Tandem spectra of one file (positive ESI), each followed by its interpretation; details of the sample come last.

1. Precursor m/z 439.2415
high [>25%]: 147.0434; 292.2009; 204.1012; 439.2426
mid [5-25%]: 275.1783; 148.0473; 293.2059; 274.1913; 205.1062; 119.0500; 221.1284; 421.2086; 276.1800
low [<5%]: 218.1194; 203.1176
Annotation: Likely Dicoumaroyl Spermidine, O=C(C=Cc1ccc(O)cc1)NCCCCNCCCNC(=O)C=Cc1ccc(O)cc1 or a close isomer (C25H31N3O4, [M+H]+). The selected precursor is its M+1 isotope peak. Estimated probability 0.75. Eluted at 2.8 min.

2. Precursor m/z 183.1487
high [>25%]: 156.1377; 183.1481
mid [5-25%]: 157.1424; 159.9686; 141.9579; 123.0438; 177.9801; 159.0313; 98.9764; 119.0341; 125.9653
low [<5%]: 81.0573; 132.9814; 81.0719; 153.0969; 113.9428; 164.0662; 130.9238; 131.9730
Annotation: Ion C10H19N2O+, likely [M+H]+ of C10H18N2O; structure open. This scan alone may not settle the call. Estimated probability 0.75. Eluted at 3.0 min.
Peaks:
  183.1481: C10H19N2O+ (precursor)
  156.1377: C9H18NO+ loss of HCN

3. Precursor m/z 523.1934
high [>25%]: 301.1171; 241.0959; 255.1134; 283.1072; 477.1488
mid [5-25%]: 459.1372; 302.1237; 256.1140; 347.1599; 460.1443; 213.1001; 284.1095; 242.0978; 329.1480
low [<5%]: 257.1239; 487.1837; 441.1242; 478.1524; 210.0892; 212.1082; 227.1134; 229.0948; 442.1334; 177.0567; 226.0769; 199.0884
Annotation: Mass differences fit C2H6O to 477.1488, C6H8O6 to 347.1599. Formula candidates: C24H31N2O11+ (95% of fragment height). Eluted at 3.2 min.

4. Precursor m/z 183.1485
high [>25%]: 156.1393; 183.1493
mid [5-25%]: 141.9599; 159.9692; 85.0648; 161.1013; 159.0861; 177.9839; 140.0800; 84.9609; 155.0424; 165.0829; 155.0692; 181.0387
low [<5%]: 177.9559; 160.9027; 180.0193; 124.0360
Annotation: Ion C10H19N2O+, likely [M+H]+ of C10H18N2O; structure open. Estimated probability 0.77. Eluted at 3.0 min.
Peaks:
  183.1493: C10H19N2O+ (precursor)
  156.1393: C9H18NO+ loss of HCN
  85.0648: C5H9O+ loss of C5H10N2

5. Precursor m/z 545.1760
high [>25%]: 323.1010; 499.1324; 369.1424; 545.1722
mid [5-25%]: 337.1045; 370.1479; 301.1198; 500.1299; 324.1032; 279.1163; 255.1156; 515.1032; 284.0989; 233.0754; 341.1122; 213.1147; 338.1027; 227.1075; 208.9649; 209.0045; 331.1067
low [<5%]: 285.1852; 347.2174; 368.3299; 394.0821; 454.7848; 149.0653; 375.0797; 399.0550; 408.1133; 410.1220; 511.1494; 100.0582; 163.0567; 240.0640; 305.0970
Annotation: Mass differences fit C2H6O to 499.1324, C6H8O6 to 369.1424. Eluted at 3.2 min.

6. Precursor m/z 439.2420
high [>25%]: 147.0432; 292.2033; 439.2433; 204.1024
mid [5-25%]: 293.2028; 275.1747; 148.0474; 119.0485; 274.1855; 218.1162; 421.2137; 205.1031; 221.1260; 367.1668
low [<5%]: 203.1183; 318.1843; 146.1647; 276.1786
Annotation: Likely Dicoumaroyl Spermidine, O=C(C=Cc1ccc(O)cc1)NCCCCNCCCNC(=O)C=Cc1ccc(O)cc1 or a close isomer (C25H31N3O4, [M+H]+). The selected precursor is its M+1 isotope peak. Estimated probability 0.73. Eluted at 2.8 min.

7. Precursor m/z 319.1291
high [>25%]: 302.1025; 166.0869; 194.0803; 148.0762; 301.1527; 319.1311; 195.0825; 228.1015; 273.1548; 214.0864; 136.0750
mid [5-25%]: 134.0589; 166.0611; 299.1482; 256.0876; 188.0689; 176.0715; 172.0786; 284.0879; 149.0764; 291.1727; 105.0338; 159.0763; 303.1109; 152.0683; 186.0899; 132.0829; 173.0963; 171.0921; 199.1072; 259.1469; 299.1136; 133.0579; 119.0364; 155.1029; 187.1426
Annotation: Tentative composition C16H19N2O5+. Estimated probability 0.59. Eluted at 3.2 min.
Peaks:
  319.1311: C16H19N2O5+ (precursor)
  302.1025: C16H16NO5+ loss of NH3
  228.1015: C14H14NO2+ loss of C2H5NO3
  214.0864: C13H12NO2+ loss of C3H7NO3
  199.1072: C9H15N2O3+ loss of C7H4O2
  194.0803: C10H12NO3+ loss of C6H7NO2
  176.0715: C10H10NO2+ loss of C6H9NO3
  173.0963: C12H13O+ loss of C4H6N2O4
  171.0921: C11H11N2+ loss of C5H8O5
  166.0869: C9H12NO2+ loss of C7H7NO3
  159.0763: C6H11N2O3+ loss of C10H8O2
  148.0762: C9H10NO+ loss of C7H9NO4
  136.0750: C8H10NO+ loss of C8H9NO4
  134.0589: C8H8NO+ loss of C8H11NO4
  105.0338: C7H5O+

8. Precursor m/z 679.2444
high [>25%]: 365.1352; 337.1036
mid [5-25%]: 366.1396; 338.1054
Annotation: Tentative composition C35H35N8O5S+. This scan alone may not settle the call. Estimated probability 0.71. Eluted at 2.7 min.
Candidates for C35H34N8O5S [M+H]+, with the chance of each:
  [C-]#[N+]C(=Cc1cc2c(s1)-c1ccc(N(C)CCOC(=O)NCc3ccc(COc4nc(N)nc5nc[nH]c45)cc3)cc1C2(C)C)C(=O)OC (22%)
  COC(=O)C(C#N)=Cc1cc2c(s1)-c1ccc(N(C)CCOC(=O)NCc3ccc(COc4nc(N)nc5nc[nH]c45)cc3)cc1C2(C)C (9%)
  something else (69%)

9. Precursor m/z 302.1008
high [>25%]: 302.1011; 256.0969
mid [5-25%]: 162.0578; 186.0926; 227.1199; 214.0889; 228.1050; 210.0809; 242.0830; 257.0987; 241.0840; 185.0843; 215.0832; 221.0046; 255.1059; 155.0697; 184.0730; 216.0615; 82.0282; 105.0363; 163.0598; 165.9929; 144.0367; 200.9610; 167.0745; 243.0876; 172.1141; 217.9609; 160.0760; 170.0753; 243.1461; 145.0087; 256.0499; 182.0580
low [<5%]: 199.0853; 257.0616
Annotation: Tentative composition C16H16NO5+. This scan alone may not settle the call. Estimated probability 0.89. Eluted at 3.2 min.
Peaks:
  302.1011: C16H16NO5+ (precursor)
  256.0969: C15H14NO3+ loss of CH2O2
  242.0830: C14H12NO3+ loss of C2H4O2
  186.0926: C12H12NO+ loss of C4H4O4
  160.0760: C10H10NO+ loss of C6H6O4
  155.0697: C8H11O3+ loss of C8H5NO2
  82.0282: C4H4NO+

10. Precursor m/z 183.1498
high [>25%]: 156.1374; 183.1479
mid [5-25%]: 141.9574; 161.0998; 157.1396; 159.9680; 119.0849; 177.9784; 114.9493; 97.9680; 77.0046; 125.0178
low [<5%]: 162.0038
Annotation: Ion C10H19N2O+, likely [M+H]+ of C10H18N2O; structure open. This scan alone may not settle the call. Estimated probability 0.75. Eluted at 3.0 min.
Peaks:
  183.1479: C10H19N2O+ (precursor)
  156.1374: C9H18NO+ loss of HCN
  119.0849: C9H11+ loss of CH8N2O

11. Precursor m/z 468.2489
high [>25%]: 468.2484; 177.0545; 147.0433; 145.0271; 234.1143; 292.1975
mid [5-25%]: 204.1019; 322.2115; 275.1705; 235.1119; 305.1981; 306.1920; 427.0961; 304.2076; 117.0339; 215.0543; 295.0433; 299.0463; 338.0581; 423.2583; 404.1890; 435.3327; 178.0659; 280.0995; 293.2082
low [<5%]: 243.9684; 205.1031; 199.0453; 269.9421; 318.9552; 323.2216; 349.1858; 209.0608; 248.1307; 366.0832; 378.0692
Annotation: [M+H]+ of C26H33N3O5; a weak lead is COc1cc(C=CC(=O)NCCCNCCCCNC(=O)C=Cc2ccc(O)cc2)ccc1O or something close to it. Estimated probability 0.51. Eluted at 2.8 min.
Candidates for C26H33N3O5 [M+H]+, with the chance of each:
  COc1cc(C=CC(=O)N(CCCN)CCCCNC(=O)C=Cc2ccc(O)cc2)ccc1O (8%)
  COc1cc(C=CC(=O)NCCCCN(CCCN)C(=O)C=Cc2ccc(O)cc2)ccc1O (7%)
  COc1cc(C=CC(=O)NCCCNCCCCNC(=O)C=Cc2ccc(O)cc2)ccc1O (7%)
  COc1cc(C=CC(=O)N(CCCCN)CCCNC(=O)C=Cc2ccc(O)cc2)ccc1O (6%)
  COc1cc(C=CC(=O)NCCCCNCCCNC(=O)C=Cc2ccc(O)cc2)ccc1O (6%)
  something else (66%)
Peaks:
  468.2484: C26H34N3O5+ (precursor)
  404.1890: C25H26NO4+ loss of CH8N2O
  322.2115: C17H28N3O3+ loss of C9H6O2
  304.2076: C22H26N+ loss of C4H8N2O5
  235.1119: C17H15O+
  234.1143: C13H16NO3+
  209.0608: C14H9O2+
  204.1019: C12H14NO2+
  178.0659: C13H8N+
  177.0545: C10H9O3+
  147.0433: C9H7O2+
  117.0339: C8H5O+

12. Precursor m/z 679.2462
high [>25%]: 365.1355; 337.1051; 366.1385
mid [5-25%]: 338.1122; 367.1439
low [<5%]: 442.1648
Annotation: Tentative composition C35H35N8O5S+. This scan alone may not settle the call. Estimated probability 0.71. Eluted at 2.7 min.
Candidates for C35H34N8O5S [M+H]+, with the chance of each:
  [C-]#[N+]C(=Cc1cc2c(s1)-c1ccc(N(C)CCOC(=O)NCc3ccc(COc4nc(N)nc5nc[nH]c45)cc3)cc1C2(C)C)C(=O)OC (22%)
  COC(=O)C(C#N)=Cc1cc2c(s1)-c1ccc(N(C)CCOC(=O)NCc3ccc(COc4nc(N)nc5nc[nH]c45)cc3)cc1C2(C)C (9%)
  something else (69%)
Peaks:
  338.1122: C18H16N3O4+

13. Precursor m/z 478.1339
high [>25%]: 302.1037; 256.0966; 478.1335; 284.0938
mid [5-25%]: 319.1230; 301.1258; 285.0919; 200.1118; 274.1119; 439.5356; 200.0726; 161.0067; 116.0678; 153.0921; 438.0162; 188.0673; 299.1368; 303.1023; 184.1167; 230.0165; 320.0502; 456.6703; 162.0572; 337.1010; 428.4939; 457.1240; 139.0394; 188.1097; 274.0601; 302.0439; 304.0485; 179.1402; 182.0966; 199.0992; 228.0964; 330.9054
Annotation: Tentative composition C22H24NO11+. Estimated probability 0.58. Eluted at 2.9 min.
Peaks:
  478.1335: C22H24NO11+ (precursor)
  303.1023: C20H15O3+ loss of C2H9NO8
  302.1037: C16H16NO5+ loss of C6H8O6
  285.0919: C20H13O2+ loss of C2H11NO9
  284.0938: C16H14NO4+ loss of C6H10O7
  256.0966: C15H14NO3+
  182.0966: C13H12N+
  153.0921: C9H13O2+
  139.0394: C7H7O3+

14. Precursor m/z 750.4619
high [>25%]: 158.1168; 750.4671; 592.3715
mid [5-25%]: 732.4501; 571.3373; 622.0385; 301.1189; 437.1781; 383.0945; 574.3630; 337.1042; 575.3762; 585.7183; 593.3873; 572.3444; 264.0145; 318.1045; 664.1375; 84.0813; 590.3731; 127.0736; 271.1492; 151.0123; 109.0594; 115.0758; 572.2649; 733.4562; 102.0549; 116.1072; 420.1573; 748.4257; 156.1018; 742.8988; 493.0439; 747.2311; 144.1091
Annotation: Tentative composition C37H68NO14+. Likely class: Organooxygen compounds. Estimated probability 0.58. Eluted at 3.2 min.
Peaks:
  750.4671: C37H68NO14+ (precursor)
  732.4501: C37H66NO13+ loss of H2O
  593.3873: C30H57O11+ loss of C7H11NO3
  592.3715: C29H54NO11+ loss of C8H14O3
  590.3731: C26H56NO13+ loss of C11H12O
  575.3762: C30H55O10+ loss of C7H13NO4
  574.3630: C29H52NO10+ loss of C8H16O4
  572.3444: C29H50NO10+ loss of C8H18O4
  318.1045: C9H20NO11+
  271.1492: C21H19+
  264.0145: C11H6NO7+
  158.1168: C8H16NO2+
  156.1018: C8H14NO2+
  116.1072: C6H14NO+
  115.0758: C6H11O2+
  102.0549: C4H8NO2+
  84.0813: C5H10N+

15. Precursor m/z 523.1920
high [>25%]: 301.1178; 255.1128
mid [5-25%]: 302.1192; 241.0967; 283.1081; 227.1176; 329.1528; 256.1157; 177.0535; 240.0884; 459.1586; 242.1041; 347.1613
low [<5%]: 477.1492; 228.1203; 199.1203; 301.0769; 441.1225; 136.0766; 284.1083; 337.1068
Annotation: Formula candidates: C24H31N2O11+ (94% of fragment height). Eluted at 3.1 min.

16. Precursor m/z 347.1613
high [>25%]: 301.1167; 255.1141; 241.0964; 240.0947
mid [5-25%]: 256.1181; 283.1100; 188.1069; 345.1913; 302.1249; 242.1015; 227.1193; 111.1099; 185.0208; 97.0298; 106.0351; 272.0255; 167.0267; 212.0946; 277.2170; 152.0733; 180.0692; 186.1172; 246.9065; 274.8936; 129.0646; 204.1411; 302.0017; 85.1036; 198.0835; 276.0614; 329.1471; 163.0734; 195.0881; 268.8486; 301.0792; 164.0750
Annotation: Tentative composition C18H23N2O5+. Estimated probability 0.60. Eluted at 3.2 min.
Peaks:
  329.1471: C18H21N2O4+ loss of H2O
  301.1167: C16H17N2O4+ loss of C2H6O
  283.1100: C16H15N2O3+ loss of C2H8O2
  255.1141: C15H15N2O2+ loss of C3H8O3
  241.0964: C14H13N2O2+ loss of C4H10O3
  227.1193: C14H15N2O+ loss of C4H8O4
  188.1069: C12H14NO+ loss of C6H9NO4
  185.0208: C6H5N2O5+ loss of C12H18
  129.0646: C5H9N2O2+

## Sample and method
Organism: Homo sapiens
Acquired on: impact
Preparation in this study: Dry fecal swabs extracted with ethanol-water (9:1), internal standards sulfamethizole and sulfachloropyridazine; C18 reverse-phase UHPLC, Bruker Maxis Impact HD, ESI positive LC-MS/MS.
Time: day 24
Material: feces
Extract: ethanol-water (9:1)
Clinical group: healthy
Method: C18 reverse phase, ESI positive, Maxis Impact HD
Dataset: Malawi Legume Study
Repository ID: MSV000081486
